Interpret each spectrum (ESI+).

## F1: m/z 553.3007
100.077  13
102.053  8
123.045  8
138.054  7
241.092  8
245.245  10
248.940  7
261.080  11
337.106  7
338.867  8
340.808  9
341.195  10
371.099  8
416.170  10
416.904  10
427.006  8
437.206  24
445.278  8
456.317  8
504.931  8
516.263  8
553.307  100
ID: Low-mass fragments fit 123.045 C7H7O2+, 100.077 C5H10NO+. Elutes at 148 s.

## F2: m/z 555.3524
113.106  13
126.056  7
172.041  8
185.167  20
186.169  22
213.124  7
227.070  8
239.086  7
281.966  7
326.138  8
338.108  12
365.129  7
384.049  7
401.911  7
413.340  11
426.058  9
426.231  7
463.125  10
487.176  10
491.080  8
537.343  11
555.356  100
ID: Losses from the precursor: H2O to 537.343. Low-mass fragments fit 113.106 C6H13N2+. Elutes at 168 s.

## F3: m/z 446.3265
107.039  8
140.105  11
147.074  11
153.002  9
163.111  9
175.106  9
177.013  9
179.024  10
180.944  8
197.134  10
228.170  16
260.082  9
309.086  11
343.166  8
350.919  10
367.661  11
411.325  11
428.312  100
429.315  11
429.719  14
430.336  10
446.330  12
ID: Tentative composition C27H44NO4+. Elutes at 205 s.

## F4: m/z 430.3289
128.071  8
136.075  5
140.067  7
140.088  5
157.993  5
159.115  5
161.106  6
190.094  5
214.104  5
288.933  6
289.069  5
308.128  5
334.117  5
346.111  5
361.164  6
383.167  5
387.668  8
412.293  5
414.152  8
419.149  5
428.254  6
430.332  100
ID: Tentative composition C27H44NO3+. A better scan would help confirm this. Elutes at 220 s.

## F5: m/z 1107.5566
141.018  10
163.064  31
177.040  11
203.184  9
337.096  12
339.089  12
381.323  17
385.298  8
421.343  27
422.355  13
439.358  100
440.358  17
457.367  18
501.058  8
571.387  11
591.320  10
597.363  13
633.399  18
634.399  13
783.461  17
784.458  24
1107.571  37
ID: Likely Soyasaponin A2, CC1(C)CC2C3=CCC4C5(C)CCC(OC6OC(C(=O)O)C(O)C(O)C6OC6OC(CO)C(O)C(O)C6O)C(C)(CO)C5CCC4(C)C3(C)CCC2(C)C(OC2OCC(O)C(OC3OC(CO)C(O)C(O)C3O)C2O)C1O or a close isomer (C53H86O24, [M+H]+). Elutes at 221 s.
Candidates for C53H86O24 [M+H]+, with the chance of each: 0.43 Soyasaponin A2, CC1(C)CC2C3=CCC4C5(C)CCC(OC6OC(C(=O)O)C(O)C(O)C6OC6OC(CO)C(O)C(O)C6O)C(C)(CO)C5CCC4(C)C3(C)CCC2(C)C(OC2OCC(O)C(OC3OC(CO)C(O)C(O)C3O)C2O)C1O; 0.12 CC1(C)CC(O)C2(CO)C(O)CC3(C)C(=CCC4C5(C)CCC(OC6OC(C(=O)O)C(O)C(OC7OCC(O)C(O)C7OC7OC(CO)C(O)C(O)C7O)C6OC6OC(CO)C(O)C(O)C6O)C(C)(C)C5CCC43C)C2C1; 0.05 CC1(C)CC2C3=CCC4C5(C)CCC(OC6OC(C(=O)O)C(O)C(O)C6OC6OC(CO)C(O)C(O)C6OC6OC(CO)C(O)C(O)C6O)C(C)(CO)C5CCC4(C)C3(C)CCC2(C)C(OC2OCC(O)C(O)C2O)C1O; 0.03 CC1(C)CCC2(CO)C(C1)C1=CCC3C4(C)CCC(OC5OC(C(=O)O)C(O)C(OC6OCC(O)C(O)C6OC6OC(CO)C(O)C(O)C6O)C5OC5OC(CO)C(O)C(O)C5O)C(C)(C)C4CCC3(C)C1(C)C(O)C2O; 0.37 none of these
Peak formulas, by exact mass: 1107.571 precursor; 784.458 C41H68O14+•; 783.461 C34H71O19+; 633.399 C36H57O9+; 457.367 C30H49O3+; 439.358 C30H47O2+; 422.355 C30H46O+•; 337.096 C9H21O13+; 177.040 C6H9O6+; 141.018 C6H5O4+

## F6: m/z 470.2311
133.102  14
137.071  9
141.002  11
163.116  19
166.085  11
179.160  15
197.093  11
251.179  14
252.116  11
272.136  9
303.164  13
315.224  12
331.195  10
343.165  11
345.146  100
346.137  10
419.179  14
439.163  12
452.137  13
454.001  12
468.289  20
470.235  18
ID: Low-mass fragments fit 133.102 C10H13+. Elutes at 223 s.

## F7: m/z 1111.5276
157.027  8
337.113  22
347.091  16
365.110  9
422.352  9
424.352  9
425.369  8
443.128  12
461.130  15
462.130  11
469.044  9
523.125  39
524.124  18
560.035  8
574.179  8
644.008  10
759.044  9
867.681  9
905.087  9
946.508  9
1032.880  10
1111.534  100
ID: Tentative composition C53H84NaO23+. Another ion of the same compound would help confirm this. Elutes at 227 s.
Peak formulas, by exact mass: 1111.534 precursor; 365.110 C14H21O11+; 337.113 C13H21O10+

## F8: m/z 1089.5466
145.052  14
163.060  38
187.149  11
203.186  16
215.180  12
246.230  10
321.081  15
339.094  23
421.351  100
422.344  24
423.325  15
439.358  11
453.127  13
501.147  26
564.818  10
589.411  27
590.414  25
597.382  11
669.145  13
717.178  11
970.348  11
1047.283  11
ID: Tentative composition C53H85O23+. Elutes at 227 s.
Candidates, with the chance of each: 0.14 Kalopanax-Saponin F, CC1(C)CCC2(C(=O)OC3OC(CO)C(O)C(O)C3O)CCC3(C)C(=CCC4C5(C)CCC(OC6OC(C(=O)O)C(O)C(OC7OC(CO)C(O)C(O)C7O)C6OC6OCC(O)C(O)C6O)C(C)(C)C5CCC43C)C2C1 as [M+H]+; 0.08 Soyasaponin A2, CC1(C)CC2C3=CCC4C5(C)CCC(OC6OC(C(=O)O)C(O)C(O)C6OC6OC(CO)C(O)C(O)C6O)C(C)(CO)C5CCC4(C)C3(C)CCC2(C)C(OC2OCC(O)C(OC3OC(CO)C(O)C(O)C3O)C2O)C1O as [M+H-H2O]+; 0.08 CC1(C)CCC2(C(=O)OC3OC(CO)C(O)C(O)C3O)CCC3(C)C(=CCC4C5(C)CCC(OC6OC(C(=O)O)C(O)C(OC7OCC(O)C(O)C7O)C6OC6OC(CO)C(O)C(O)C6O)C(C)(C)C5CCC43C)C2C1 as [M+H]+; 0.06 Stipuleanoside r2, CC1(C)CCC2(C(=O)OC3OC(CO)C(O)C(O)C3O)CCC3(C)C(=CCC4C5(C)CCC(OC6OC(C(=O)O)C(OC7OC(CO)C(O)C7O)C(OC7OC(CO)C(O)C(O)C7O)C6O)C(C)(C)C5CCC43C)C2C1 as [M+H]+; 0.64 none of these
Peak formulas, by exact mass: 439.358 C30H47O2+; 423.325 C29H43O2+; 421.351 C23H49O6+; 339.094 C12H19O11+; 321.081 C12H17O10+; 215.180 C16H23+; 187.149 C14H19+; 163.060 C6H11O5+

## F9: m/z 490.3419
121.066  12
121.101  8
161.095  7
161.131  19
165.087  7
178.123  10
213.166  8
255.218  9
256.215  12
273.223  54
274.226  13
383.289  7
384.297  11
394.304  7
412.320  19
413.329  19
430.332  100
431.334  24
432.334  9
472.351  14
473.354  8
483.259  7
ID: Low-mass fragments fit 121.101 C9H13+, 121.066 C8H9O+. Elutes at 249 s.

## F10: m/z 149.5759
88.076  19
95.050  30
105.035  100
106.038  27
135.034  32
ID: No annotation. Elutes at 270 s.

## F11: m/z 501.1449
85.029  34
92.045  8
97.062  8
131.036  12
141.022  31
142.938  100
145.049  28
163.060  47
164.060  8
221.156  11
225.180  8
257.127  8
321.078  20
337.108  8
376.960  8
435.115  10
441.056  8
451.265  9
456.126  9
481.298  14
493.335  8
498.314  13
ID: Tentative composition C18H29O16+. Much of the strong signal is not assigned to this ion. Elutes at 283 s.

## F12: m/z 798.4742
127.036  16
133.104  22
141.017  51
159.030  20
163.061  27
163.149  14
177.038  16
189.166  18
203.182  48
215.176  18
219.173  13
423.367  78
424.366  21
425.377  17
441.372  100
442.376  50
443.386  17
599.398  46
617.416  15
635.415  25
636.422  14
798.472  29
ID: The ion is C42H69O14+. The selected precursor is its M+1 isotope peak. Elutes at 284 s.

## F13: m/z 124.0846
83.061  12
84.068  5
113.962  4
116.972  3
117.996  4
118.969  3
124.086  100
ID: Tentative composition C4H11N3Na+. A better scan would help confirm this. Elutes at 318 s.
Peak formulas, by exact mass: 124.086 precursor; 83.061 C4H7N2+

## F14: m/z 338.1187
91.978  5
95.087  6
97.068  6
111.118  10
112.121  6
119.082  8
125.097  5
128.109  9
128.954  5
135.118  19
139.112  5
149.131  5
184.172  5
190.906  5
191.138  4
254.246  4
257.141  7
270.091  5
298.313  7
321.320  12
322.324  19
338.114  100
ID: Low-mass fragments fit 125.097 C8H13O+. Elutes at 498 s.

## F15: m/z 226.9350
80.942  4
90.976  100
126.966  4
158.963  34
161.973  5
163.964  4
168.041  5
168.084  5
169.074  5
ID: Formula candidates: C3H4N2O4PS2+ 0.10. Elutes at 512 s.

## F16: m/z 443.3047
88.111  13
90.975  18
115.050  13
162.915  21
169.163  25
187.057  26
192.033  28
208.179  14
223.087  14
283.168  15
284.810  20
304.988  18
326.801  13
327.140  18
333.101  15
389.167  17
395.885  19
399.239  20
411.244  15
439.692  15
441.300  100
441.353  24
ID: Low-mass fragments fit 115.050 C4H7N2O2+, 88.111 C5H14N+. Elutes at 515 s.

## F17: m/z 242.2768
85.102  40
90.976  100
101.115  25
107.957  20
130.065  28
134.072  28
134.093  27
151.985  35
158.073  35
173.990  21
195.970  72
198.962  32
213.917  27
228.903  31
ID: No annotation. Elutes at 618 s.

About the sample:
Organism: Homo sapiens
Acquired on: impact
Study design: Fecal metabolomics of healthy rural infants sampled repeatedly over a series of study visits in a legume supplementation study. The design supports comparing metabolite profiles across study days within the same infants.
Time: day 0
Material: feces
Clinical group: healthy
Method: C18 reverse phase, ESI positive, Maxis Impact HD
Extract: ethanol-water (9:1)
Title: Malawi Legume Study
Accession: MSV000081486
